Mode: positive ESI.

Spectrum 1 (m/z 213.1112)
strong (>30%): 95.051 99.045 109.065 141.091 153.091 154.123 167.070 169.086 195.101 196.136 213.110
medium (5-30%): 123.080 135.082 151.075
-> Losses from the precursor: H2O to 195.101, C2H6O to 167.070, C2H4O2 to 153.091. Small ions: 141.091 C8H13O2+, 109.065 C7H9O+, 99.045 C5H7O2+. Elutes at 1.5 min.

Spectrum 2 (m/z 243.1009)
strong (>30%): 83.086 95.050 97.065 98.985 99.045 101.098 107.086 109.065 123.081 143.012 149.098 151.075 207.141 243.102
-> Small ions: 109.065 C7H9O+, 107.086 C8H11+, 99.045 C5H7O2+, 97.065 C6H9O+, 95.050 C6H7O+, 83.086 C6H11+. Elutes at 1.5 min.

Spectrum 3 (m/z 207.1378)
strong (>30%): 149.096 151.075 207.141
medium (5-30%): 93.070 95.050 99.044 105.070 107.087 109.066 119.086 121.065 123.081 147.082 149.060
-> Losses from the precursor: C4H8 to 151.075. Tentative formulas, best first: C13H19O2+ (68% of fragment height). Under C13H19O2+: fragments: 151.075 C9H11O2+, 149.060 C9H9O2+, 121.065 C8H9O+, 119.086 C9H11+, 105.070 C8H9+, 99.044 C5H7O2+, 95.050 C6H7O+, 93.070 C7H9+. Elutes at 1.6 min.

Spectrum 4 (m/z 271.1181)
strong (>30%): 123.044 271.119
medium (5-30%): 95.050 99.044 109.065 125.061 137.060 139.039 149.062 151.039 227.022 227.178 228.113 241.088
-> Ion formula probably C13H19O6+. Possibly formed in the source. Elutes at 1.6 min.

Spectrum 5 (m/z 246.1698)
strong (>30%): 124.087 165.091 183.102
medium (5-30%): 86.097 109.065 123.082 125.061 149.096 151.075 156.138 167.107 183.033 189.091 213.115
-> Ion formula probably C12H24NO4+. Elutes at 1.6 min.

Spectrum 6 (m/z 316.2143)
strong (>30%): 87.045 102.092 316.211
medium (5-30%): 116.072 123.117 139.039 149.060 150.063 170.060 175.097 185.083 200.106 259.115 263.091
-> Small ions: 123.117 C9H15+, 102.092 C5H12NO+, 87.045 C4H7O2+. Elutes at 1.6 min.

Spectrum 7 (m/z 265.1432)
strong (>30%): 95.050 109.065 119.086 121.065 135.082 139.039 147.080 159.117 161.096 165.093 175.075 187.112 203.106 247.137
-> Losses from the precursor: C6H10O4 to 119.086. Small ions: 159.117 C12H15+, 139.039 C7H7O3+, 121.065 C8H9O+, 119.086 C9H11+, 109.065 C7H9O+, 95.050 C6H7O+. Elutes at 1.6 min.

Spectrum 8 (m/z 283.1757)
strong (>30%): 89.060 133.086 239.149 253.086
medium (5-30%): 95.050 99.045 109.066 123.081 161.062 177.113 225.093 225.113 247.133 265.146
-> Tentatively Hexaethylene glycol, OCCOCCOCCOCCOCCOCCO (C12H26O7, [M+H]+). A better scan would help confirm this. Confidence 0.64. Elutes at 1.7 min.
Chance of each structure for C12H26O7 [M+H]+: Hexaethylene glycol, OCCOCCOCCOCCOCCOCCO 0.64; none of these 0.36
Peak formulas, by exact mass: m/z 239.149 C10H23O6+ (loss of C2H4O); m/z 177.113 C8H17O4+; m/z 99.045 C5H7O2+; m/z 95.050 C6H7O+; m/z 89.060 C4H9O2+

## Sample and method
Listed for the study as a whole: Homo sapiens, environmental samples
Mass spectrometer: Orbitrap (Q-Exactive)
Preparation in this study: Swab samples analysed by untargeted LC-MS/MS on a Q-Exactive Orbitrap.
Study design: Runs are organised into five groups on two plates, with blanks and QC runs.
Sample: material: swab
Accession: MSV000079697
